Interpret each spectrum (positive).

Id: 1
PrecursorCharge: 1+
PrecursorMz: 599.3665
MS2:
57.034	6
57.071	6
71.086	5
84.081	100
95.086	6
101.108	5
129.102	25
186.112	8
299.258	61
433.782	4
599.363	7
Ion formula probably C34H51N2O7+. Another ion of the same compound would help confirm this. Estimated probability 0.62. Retention 4.6 min.
Peaks: 299.258 = C18H35O3+; 186.112 = C9H16NO3+; 129.102 = C6H13N2O+; 101.108 = C5H13N2+; 95.086 = C7H11+; 84.081 = C5H10N+; 71.086 = C5H11+; 57.071 = C4H9+; 57.034 = C3H5O+

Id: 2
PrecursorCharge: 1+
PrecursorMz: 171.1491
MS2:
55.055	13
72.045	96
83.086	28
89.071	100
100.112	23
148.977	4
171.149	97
C9H19N2O+; most likely C9H18N2O as [M+H]+. No structure assigned. Estimated probability 0.89. Retention 4.6 min.
Ranked candidates for C9H18N2O [M+H]+: 3-Cyclohexyl-1,1-dimethylurea, CN(C)C(=O)NC1CCCCC1, p=0.28; something else, p=0.72
Peaks: 171.149 = precursor; 100.112 = C6H14N+; 89.071 = C3H9N2O+; 83.086 = C6H11+; 72.045 = C3H6NO+; 55.055 = C4H7+

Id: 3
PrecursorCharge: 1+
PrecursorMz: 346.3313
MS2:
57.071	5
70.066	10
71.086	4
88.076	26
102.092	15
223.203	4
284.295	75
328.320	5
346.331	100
[M+H]+ of C20H43NO3; a weak lead is 2-[2-(2-hydroxyethoxy)ethyl-tetradecylamino]ethanol, CCCCCCCCCCCCCCN(CCO)CCOCCO or something close to it. Estimated probability 0.53. Retention 4.7 min.
Ranked candidates for C20H43NO3 [M+H]+: 2-[2-(2-hydroxyethoxy)ethyl-tetradecylamino]ethanol, CCCCCCCCCCCCCCN(CCO)CCOCCO, p=0.53; something else, p=0.47
Peaks: 346.331 = precursor; 328.320 = C20H42NO2+; 284.295 = C18H38NO+; 102.092 = C5H12NO+; 88.076 = C4H10NO+; 71.086 = C5H11+; 70.066 = C4H8N+; 57.071 = C4H9+

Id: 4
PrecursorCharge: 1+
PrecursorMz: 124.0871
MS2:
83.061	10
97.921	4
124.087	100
Ion formula C6H10N3+; adduct and structure open. This scan alone may not settle the call. Estimated probability 0.95. Retention 4.7 min.
Peaks: 124.087 = precursor; 83.061 = C4H7N2+

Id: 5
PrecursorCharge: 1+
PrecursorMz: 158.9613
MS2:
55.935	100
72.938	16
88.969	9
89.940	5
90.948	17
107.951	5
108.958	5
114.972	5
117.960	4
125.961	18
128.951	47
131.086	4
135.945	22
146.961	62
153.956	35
Likely inorganic or metal-containing ion. Estimated probability 0.80. Retention 4.8 min.

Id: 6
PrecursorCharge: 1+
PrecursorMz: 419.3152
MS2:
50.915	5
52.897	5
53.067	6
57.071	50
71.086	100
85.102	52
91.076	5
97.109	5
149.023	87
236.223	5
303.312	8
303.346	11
C26H43O4+; most likely C26H42O4 as [M+H]+. No structure assigned. Class: Benzene and substituted derivatives. Estimated probability 0.96. Retention 4.9 min.
Ranked candidates for C26H42O4 [M+H]+: Diisononyl phthalate, CC(C)CCCCCCOC(=O)c1ccccc1C(=O)OCCCCCCC(C)C, p=0.30; Bis(3,5,5-trimethylhexyl) phthalate, CC(CCOC(=O)c1ccccc1C(=O)OCCC(C)CC(C)(C)C)CC(C)(C)C, p=0.05; bis(2,4-dimethylheptyl) benzene-1,2-dicarboxylate, CCCC(C)CC(C)COC(=O)c1ccccc1C(=O)OCC(C)CC(C)CCC, p=0.03; something else, p=0.62
Peaks: 149.023 = C8H5O3+; 91.076 = C4H11O2+; 85.102 = C6H13+; 71.086 = C5H11+; 57.071 = C4H9+

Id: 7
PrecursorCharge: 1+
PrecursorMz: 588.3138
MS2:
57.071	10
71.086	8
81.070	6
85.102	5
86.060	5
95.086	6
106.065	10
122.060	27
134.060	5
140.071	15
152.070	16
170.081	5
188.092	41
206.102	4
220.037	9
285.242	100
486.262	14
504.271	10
Ion formula probably C25H51NO12P+. Estimated probability 0.50. Retention 4.9 min.
Peaks: 504.271 = C24H43NO8P+; 486.262 = C24H41NO7P+; 285.242 = C17H33O3+; 220.037 = C7H11NO5P+; 206.102 = C8H16NO5+; 188.092 = C8H14NO4+; 170.081 = C8H12NO3+; 152.070 = C8H10NO2+; 140.071 = C7H10NO2+; 134.060 = C8H8NO+; 122.060 = C7H8NO+; 106.065 = C7H8N+; 95.086 = C7H11+; 86.060 = C4H8NO+; 85.102 = C6H13+; 81.070 = C6H9+; 71.086 = C5H11+; 57.071 = C4H9+

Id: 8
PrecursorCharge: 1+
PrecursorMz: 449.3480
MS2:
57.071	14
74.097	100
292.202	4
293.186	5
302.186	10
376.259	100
Candidate ion formulas, none certain: C25H45N4O3+ (86% of fragment height). Top candidate: [M+H]+ of C25H44N4O3. If C25H45N4O3+: fragments: 376.259 C21H34N3O3+, 293.186 C16H25N2O3+, 292.202 C16H26N3O2+, 74.097 C4H12N+, 57.071 C4H9+. Retention 5.0 min.

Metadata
Organisms in the study include: Botrytis cinerea, Bacillus subtilis
MS platform: Q Exactive HF
Study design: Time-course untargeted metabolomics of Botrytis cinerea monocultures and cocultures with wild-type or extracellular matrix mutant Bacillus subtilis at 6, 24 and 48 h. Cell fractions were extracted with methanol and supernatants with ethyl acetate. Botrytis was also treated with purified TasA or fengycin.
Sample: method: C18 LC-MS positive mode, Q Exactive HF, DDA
Data set: Botrytis-Bacillus - Interaction
